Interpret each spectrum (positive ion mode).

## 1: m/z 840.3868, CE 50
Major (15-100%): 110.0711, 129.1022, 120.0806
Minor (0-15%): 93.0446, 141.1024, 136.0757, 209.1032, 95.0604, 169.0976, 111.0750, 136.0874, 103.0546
By mass alone: 141.1024 C7H13N2O+, 136.0757 C8H10NO+, 129.1022 C6H13N2O+, 120.0806 C8H10N+, 110.0711 C5H8N3+, 95.0604 C5H7N2+, 93.0446 C5H5N2+. Commonly read as 120.0806 (phenylalanine immonium), 110.0711 (histidine immonium), though other structures fit. Formula: undetermined. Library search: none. The spectrum may be mixed. Observed at 16.4 min.

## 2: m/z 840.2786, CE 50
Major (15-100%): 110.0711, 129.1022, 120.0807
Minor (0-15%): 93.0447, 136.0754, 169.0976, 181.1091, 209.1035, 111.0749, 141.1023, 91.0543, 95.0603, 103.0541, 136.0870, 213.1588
By mass alone: 141.1023 C7H13N2O+, 136.0754 C8H10NO+, 129.1022 C6H13N2O+, 120.0807 C8H10N+, 110.0711 C5H8N3+, 103.0541 C8H7+, 95.0603 C5H7N2+, 93.0447 C5H5N2+, 91.0543 C7H7+. Commonly read as 120.0807 (phenylalanine immonium), 110.0711 (histidine immonium), though other structures fit. Formula: undetermined. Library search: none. The spectrum may be mixed. Observed at 16.4 min.

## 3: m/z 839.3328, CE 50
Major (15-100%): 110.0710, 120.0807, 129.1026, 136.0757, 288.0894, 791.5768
By mass alone: 136.0757 C8H10NO+, 129.1026 C6H13N2O+, 120.0807 C8H10N+, 110.0710 C5H8N3+. Commonly read as 136.0757 (tyrosine immonium), 120.0807 (phenylalanine immonium), 110.0710 (histidine immonium), though other structures fit. Formula: undetermined. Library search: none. The spectrum may be mixed. Observed at 16.4 min.

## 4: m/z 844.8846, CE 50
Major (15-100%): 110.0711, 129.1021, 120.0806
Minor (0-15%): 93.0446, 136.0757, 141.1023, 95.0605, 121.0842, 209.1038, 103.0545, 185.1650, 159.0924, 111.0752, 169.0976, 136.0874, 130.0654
By mass alone: 141.1023 C7H13N2O+, 136.0757 C8H10NO+, 129.1021 C6H13N2O+, 120.0806 C8H10N+, 110.0711 C5H8N3+, 95.0605 C5H7N2+, 93.0446 C5H5N2+. Commonly read as 120.0806 (phenylalanine immonium), 110.0711 (histidine immonium), though other structures fit. Formula: undetermined. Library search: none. The spectrum may be mixed. Observed at 16.3 min.

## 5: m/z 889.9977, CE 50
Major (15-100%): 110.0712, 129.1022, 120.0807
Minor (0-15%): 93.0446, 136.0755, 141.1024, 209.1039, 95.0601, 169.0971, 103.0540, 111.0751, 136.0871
By mass alone: 141.1024 C7H13N2O+, 136.0755 C8H10NO+, 129.1022 C6H13N2O+, 120.0807 C8H10N+, 110.0712 C5H8N3+, 93.0446 C5H5N2+. Commonly read as 120.0807 (phenylalanine immonium), 110.0712 (histidine immonium), though other structures fit. Formula: undetermined. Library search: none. The spectrum may be mixed. Observed at 16.3 min.

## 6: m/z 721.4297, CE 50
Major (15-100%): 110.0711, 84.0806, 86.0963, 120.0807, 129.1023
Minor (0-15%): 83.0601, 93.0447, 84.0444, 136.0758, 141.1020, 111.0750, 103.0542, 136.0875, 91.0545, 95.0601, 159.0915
By mass alone: 141.1020 C7H13N2O+, 136.0758 C8H10NO+, 129.1023 C6H13N2O+, 120.0807 C8H10N+, 110.0711 C5H8N3+, 103.0542 C8H7+, 93.0447 C5H5N2+, 86.0963 C5H12N+, 84.0806 C5H10N+, 84.0444 C4H6NO+, 83.0601 C4H7N2+. Commonly read as 120.0807 (phenylalanine immonium), 110.0711 (histidine immonium), 86.0963 (leucine or isoleucine immonium), though other structures fit. Formula: undetermined. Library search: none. The spectrum may be mixed. Observed at 16.3 min.

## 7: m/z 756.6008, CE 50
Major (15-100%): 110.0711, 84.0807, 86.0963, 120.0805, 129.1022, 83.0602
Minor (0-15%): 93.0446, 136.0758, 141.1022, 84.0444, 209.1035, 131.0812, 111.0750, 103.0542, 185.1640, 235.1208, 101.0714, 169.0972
By mass alone: 141.1022 C7H13N2O+, 136.0758 C8H10NO+, 131.0812 C5H11N2O2+, 129.1022 C6H13N2O+, 120.0805 C8H10N+, 110.0711 C5H8N3+, 93.0446 C5H5N2+, 86.0963 C5H12N+, 84.0807 C5H10N+, 84.0444 C4H6NO+, 83.0602 C4H7N2+. Commonly read as 120.0805 (phenylalanine immonium), 110.0711 (histidine immonium), 86.0963 (leucine or isoleucine immonium), though other structures fit. Formula: undetermined. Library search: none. The spectrum may be mixed. Observed at 16.3 min.

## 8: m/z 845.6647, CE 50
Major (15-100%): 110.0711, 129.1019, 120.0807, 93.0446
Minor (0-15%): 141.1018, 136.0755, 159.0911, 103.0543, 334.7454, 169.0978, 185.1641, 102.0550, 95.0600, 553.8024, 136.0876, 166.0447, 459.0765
By mass alone: 159.0911 C10H11N2+, 141.1018 C7H13N2O+, 136.0755 C8H10NO+, 129.1019 C6H13N2O+, 120.0807 C8H10N+, 110.0711 C5H8N3+, 103.0543 C8H7+, 102.0550 C4H8NO2+, 93.0446 C5H5N2+. Commonly read as 120.0807 (phenylalanine immonium), 110.0711 (histidine immonium), though other structures fit. Formula: undetermined. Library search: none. The spectrum may be mixed. Observed at 16.4 min.

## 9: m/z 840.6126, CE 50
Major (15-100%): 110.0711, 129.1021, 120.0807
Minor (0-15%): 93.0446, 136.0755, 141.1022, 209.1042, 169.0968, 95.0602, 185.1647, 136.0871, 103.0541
By mass alone: 169.0968 C8H13N2O2+, 141.1022 C7H13N2O+, 136.0755 C8H10NO+, 129.1021 C6H13N2O+, 120.0807 C8H10N+, 110.0711 C5H8N3+, 93.0446 C5H5N2+. Commonly read as 120.0807 (phenylalanine immonium), 110.0711 (histidine immonium), though other structures fit. Formula: undetermined. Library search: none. The spectrum may be mixed. Observed at 16.3 min.

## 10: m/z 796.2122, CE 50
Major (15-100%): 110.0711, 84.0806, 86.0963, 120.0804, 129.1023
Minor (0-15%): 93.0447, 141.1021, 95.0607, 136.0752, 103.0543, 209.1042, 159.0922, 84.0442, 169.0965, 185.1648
By mass alone: 141.1021 C7H13N2O+, 136.0752 C8H10NO+, 129.1023 C6H13N2O+, 120.0804 C8H10N+, 110.0711 C5H8N3+, 103.0543 C8H7+, 95.0607 C5H7N2+, 93.0447 C5H5N2+, 86.0963 C5H12N+, 84.0806 C5H10N+, 84.0442 C4H6NO+. Commonly read as 120.0804 (phenylalanine immonium), 110.0711 (histidine immonium), 86.0963 (leucine or isoleucine immonium), though other structures fit. Formula: undetermined. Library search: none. The spectrum may be mixed. Observed at 16.3 min.

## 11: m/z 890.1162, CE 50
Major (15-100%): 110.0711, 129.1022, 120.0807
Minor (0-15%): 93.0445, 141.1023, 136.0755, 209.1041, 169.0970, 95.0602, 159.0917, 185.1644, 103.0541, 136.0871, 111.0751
By mass alone: 169.0970 C8H13N2O2+, 141.1023 C7H13N2O+, 136.0755 C8H10NO+, 129.1022 C6H13N2O+, 120.0807 C8H10N+, 110.0711 C5H8N3+, 95.0602 C5H7N2+, 93.0445 C5H5N2+. Commonly read as 120.0807 (phenylalanine immonium), 110.0711 (histidine immonium), though other structures fit. Formula: undetermined. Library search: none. The spectrum may be mixed. Observed at 16.3 min.

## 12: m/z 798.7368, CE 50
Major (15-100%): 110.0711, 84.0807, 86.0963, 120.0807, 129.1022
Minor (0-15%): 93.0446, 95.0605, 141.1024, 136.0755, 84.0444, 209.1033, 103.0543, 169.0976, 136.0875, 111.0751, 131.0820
By mass alone: 141.1024 C7H13N2O+, 136.0755 C8H10NO+, 129.1022 C6H13N2O+, 120.0807 C8H10N+, 110.0711 C5H8N3+, 103.0543 C8H7+, 95.0605 C5H7N2+, 93.0446 C5H5N2+, 86.0963 C5H12N+, 84.0807 C5H10N+, 84.0444 C4H6NO+. Commonly read as 120.0807 (phenylalanine immonium), 110.0711 (histidine immonium), 86.0963 (leucine or isoleucine immonium), though other structures fit. Formula: undetermined. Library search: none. The spectrum may be mixed. Observed at 16.3 min.

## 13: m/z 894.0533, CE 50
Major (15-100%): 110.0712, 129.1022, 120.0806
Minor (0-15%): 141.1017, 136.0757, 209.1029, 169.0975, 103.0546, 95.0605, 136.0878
By mass alone: 169.0975 C8H13N2O2+, 141.1017 C7H13N2O+, 136.0757 C8H10NO+, 129.1022 C6H13N2O+, 120.0806 C8H10N+, 110.0712 C5H8N3+, 103.0546 C8H7+. Commonly read as 120.0806 (phenylalanine immonium), 110.0712 (histidine immonium), though other structures fit. Formula: undetermined. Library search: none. The spectrum may be mixed. Observed at 16.4 min.

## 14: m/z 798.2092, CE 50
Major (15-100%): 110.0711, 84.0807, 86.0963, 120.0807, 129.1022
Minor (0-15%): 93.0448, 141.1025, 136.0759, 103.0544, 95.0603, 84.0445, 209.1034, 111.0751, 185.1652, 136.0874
By mass alone: 141.1025 C7H13N2O+, 136.0759 C8H10NO+, 129.1022 C6H13N2O+, 120.0807 C8H10N+, 110.0711 C5H8N3+, 103.0544 C8H7+, 95.0603 C5H7N2+, 93.0448 C5H5N2+, 86.0963 C5H12N+, 84.0807 C5H10N+, 84.0445 C4H6NO+. Commonly read as 120.0807 (phenylalanine immonium), 110.0711 (histidine immonium), 86.0963 (leucine or isoleucine immonium), though other structures fit. Formula: undetermined. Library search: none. The spectrum may be mixed. Observed at 16.3 min.

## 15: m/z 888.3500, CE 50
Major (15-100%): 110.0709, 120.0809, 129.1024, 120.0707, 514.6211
By mass alone: 129.1024 C6H13N2O+, 120.0809 C8H10N+, 110.0709 C5H8N3+. Commonly read as 120.0809 (phenylalanine immonium), 110.0709 (histidine immonium), though other structures fit. Formula: undetermined. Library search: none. The spectrum may be mixed. Observed at 16.4 min.

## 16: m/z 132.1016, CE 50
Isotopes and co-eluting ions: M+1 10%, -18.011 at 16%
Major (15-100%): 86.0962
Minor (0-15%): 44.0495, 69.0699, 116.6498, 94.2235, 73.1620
[M+H]+ of C6H13NO2; probably Leucine, CC(C)CC(N)C(=O)O or a near isomer. Likely class: Carboxylic acids and derivatives. Observed at 16.4 min.
Possible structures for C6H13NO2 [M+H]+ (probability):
- Leucine, CC(C)CC(N)C(=O)O (0.82)
- other (0.18)
Peaks:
- m/z 44.0495 C2H6N+ loss of C4H8O2
- m/z 69.0699 C5H9+ loss of CH5NO2
- m/z 86.0962 C5H12N+ loss of CH2O2

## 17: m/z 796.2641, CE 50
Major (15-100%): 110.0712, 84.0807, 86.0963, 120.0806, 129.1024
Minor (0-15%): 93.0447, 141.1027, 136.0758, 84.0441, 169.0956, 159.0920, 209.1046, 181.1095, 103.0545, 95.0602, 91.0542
By mass alone: 136.0758 C8H10NO+, 129.1024 C6H13N2O+, 120.0806 C8H10N+, 110.0712 C5H8N3+, 93.0447 C5H5N2+, 86.0963 C5H12N+, 84.0807 C5H10N+, 84.0441 C4H6NO+. Commonly read as 120.0806 (phenylalanine immonium), 110.0712 (histidine immonium), 86.0963 (leucine or isoleucine immonium), though other structures fit. Formula: undetermined. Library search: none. The spectrum may be mixed. Observed at 16.3 min.

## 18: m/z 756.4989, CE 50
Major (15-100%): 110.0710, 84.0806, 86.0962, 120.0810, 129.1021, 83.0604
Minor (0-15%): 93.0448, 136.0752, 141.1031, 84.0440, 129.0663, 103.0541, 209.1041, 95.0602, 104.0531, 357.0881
By mass alone: 136.0752 C8H10NO+, 129.1021 C6H13N2O+, 120.0810 C8H10N+, 110.0710 C5H8N3+, 103.0541 C8H7+, 93.0448 C5H5N2+, 86.0962 C5H12N+, 84.0806 C5H10N+, 84.0440 C4H6NO+, 83.0604 C4H7N2+. Commonly read as 120.0810 (phenylalanine immonium), 110.0710 (histidine immonium), 86.0962 (leucine or isoleucine immonium), though other structures fit. Formula: undetermined. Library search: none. The spectrum may be mixed. Observed at 16.3 min.

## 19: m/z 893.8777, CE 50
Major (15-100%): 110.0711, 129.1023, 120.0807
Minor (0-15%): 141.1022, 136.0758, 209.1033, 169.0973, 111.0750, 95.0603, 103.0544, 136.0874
By mass alone: 169.0973 C8H13N2O2+, 141.1022 C7H13N2O+, 136.0758 C8H10NO+, 129.1023 C6H13N2O+, 120.0807 C8H10N+, 110.0711 C5H8N3+, 95.0603 C5H7N2+. Commonly read as 120.0807 (phenylalanine immonium), 110.0711 (histidine immonium), though other structures fit. Formula: undetermined. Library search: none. The spectrum may be mixed. Observed at 16.3 min.

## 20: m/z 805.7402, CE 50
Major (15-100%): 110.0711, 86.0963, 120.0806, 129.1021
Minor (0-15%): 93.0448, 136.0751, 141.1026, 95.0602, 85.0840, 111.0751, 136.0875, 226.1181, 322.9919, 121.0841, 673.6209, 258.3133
By mass alone: 136.0751 C8H10NO+, 129.1021 C6H13N2O+, 120.0806 C8H10N+, 110.0711 C5H8N3+, 95.0602 C5H7N2+, 93.0448 C5H5N2+, 86.0963 C5H12N+. Commonly read as 120.0806 (phenylalanine immonium), 110.0711 (histidine immonium), 86.0963 (leucine or isoleucine immonium), though other structures fit. Formula: undetermined. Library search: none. The spectrum may be mixed. Observed at 16.4 min.

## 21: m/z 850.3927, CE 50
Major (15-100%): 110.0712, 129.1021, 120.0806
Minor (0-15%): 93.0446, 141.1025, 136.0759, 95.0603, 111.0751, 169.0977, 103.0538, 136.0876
By mass alone: 141.1025 C7H13N2O+, 136.0759 C8H10NO+, 129.1021 C6H13N2O+, 120.0806 C8H10N+, 110.0712 C5H8N3+, 95.0603 C5H7N2+, 93.0446 C5H5N2+. Commonly read as 120.0806 (phenylalanine immonium), 110.0712 (histidine immonium), though other structures fit. Formula: undetermined. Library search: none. The spectrum may be mixed. Observed at 16.3 min.

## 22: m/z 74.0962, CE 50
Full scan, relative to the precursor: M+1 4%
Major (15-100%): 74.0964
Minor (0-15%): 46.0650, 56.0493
Ion formula C4H12N+; adduct and structure open. Likely class: Organonitrogen compounds. Observed at 16.4 min.
Peaks:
- m/z 46.0650 C2H8N+ loss of C2H4
- m/z 74.0964 precursor

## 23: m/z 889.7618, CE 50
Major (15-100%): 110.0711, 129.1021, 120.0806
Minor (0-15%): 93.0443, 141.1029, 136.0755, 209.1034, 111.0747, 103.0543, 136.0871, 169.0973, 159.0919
By mass alone: 136.0755 C8H10NO+, 129.1021 C6H13N2O+, 120.0806 C8H10N+, 110.0711 C5H8N3+, 93.0443 C5H5N2+. Commonly read as 120.0806 (phenylalanine immonium), 110.0711 (histidine immonium), though other structures fit. Formula: undetermined. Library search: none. The spectrum may be mixed. Observed at 16.4 min.

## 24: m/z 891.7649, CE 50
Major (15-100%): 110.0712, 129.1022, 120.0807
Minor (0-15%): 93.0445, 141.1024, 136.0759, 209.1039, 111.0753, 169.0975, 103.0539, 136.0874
By mass alone: 169.0975 C8H13N2O2+, 141.1024 C7H13N2O+, 136.0759 C8H10NO+, 129.1022 C6H13N2O+, 120.0807 C8H10N+, 110.0712 C5H8N3+, 93.0445 C5H5N2+. Commonly read as 120.0807 (phenylalanine immonium), 110.0712 (histidine immonium), though other structures fit. Formula: undetermined. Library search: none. The spectrum may be mixed. Observed at 16.3 min.

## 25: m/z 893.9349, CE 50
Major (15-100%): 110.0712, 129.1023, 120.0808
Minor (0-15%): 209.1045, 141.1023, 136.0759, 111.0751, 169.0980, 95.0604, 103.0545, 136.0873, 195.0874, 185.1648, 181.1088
By mass alone: 141.1023 C7H13N2O+, 136.0759 C8H10NO+, 129.1023 C6H13N2O+, 120.0808 C8H10N+, 110.0712 C5H8N3+. Commonly read as 120.0808 (phenylalanine immonium), 110.0712 (histidine immonium), though other structures fit. Formula: undetermined. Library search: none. The spectrum may be mixed. Observed at 16.3 min.

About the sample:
Source: Homo sapiens (uninfected)
MS platform: Thermo Orbitrap Exploris 240
Sample metadata: health: uninfected; treatment: vehicle (DMSO); time: 12 h; material: red blood cells; chromatography: HILIC; Atlantis Premier BEH Z-HILIC (100 x 2.1mm, 1.7um)
Study: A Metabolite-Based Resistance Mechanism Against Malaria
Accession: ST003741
